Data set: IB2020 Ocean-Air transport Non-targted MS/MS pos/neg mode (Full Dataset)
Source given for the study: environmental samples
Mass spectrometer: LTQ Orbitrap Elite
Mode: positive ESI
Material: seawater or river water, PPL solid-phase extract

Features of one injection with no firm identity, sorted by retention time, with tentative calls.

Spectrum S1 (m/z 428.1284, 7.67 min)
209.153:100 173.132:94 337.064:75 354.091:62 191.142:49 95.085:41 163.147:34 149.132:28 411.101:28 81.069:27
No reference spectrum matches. Tentative formulas, best first: C17H22N3O10+, score 0.69. Top candidate: [M+H]+ of C17H21N3O10. If C17H22N3O10+: peaks explained: 411.101 C17H19N2O10+, 354.091 C14H16N3O8+, 337.064 C14H13N2O8+, 191.142 C13H19O+, 173.132 C13H17+, 163.147 C12H19+, 149.132 C11H17+, 95.085 C7H11+, 81.069 C6H9+. Losses from the precursor: NH3 to 411.101, C3H9NO2 to 337.064.

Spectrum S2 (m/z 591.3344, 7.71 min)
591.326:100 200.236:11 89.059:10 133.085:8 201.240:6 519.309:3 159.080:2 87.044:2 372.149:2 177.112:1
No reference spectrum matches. No formula scored well. Fragments with one fitting formula: 133.085 C6H13O3+, 89.059 C4H9O2+, 87.044 C4H7O2+.

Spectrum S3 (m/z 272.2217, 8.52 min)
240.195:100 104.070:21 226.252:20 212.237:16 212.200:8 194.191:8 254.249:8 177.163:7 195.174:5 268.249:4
Likely formula C15H29NO3 ([M+H]+, ion C15H30NO3+).
Assigned peaks: m/z 104.070 C4H10NO2+ | m/z 177.163 C13H21+ (loss of C2H9NO3) | m/z 195.174 C13H23O+ (loss of C2H7NO2) | m/z 212.200 C13H26NO+ (loss of C2H4O2) | m/z 240.195 C14H26NO2+ (loss of CH4O)

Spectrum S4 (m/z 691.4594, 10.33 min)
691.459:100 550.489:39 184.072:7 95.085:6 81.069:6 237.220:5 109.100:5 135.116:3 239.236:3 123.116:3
Tentative composition C34H68NaO12+. Another ion of the same compound would help confirm this.

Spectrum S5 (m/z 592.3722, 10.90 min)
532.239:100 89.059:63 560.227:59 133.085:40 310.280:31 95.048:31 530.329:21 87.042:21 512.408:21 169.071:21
Tentative composition C26H58NO11S+. A better scan would help confirm this.

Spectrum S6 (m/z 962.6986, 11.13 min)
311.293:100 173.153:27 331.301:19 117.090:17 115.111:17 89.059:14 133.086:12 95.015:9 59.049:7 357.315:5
Tentative composition C48H100NO17+.
Candidates for C48H96O17 [M+NH4]+, with the chance of each: CCCCCCCCCCCCCCCCCC(=O)OCCOCCOCCOCCOCCOCCOCCOCCOCCOCCOCCOCCOCCOCCOCCO (in silico) (0.19) | none of these (0.81)
Assigned peaks: m/z 59.049 C3H7O+ | m/z 89.059 C4H9O2+ | m/z 115.111 C7H15O+ | m/z 117.090 C6H13O2+ | m/z 133.086 C6H13O3+ | m/z 173.153 C10H21O2+ | m/z 311.293 C20H39O2+

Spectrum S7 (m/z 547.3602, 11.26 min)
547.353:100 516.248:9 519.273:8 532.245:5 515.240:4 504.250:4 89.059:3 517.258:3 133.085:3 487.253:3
Tentative composition C27H56KO8+. Another ion of the same compound would help confirm this.
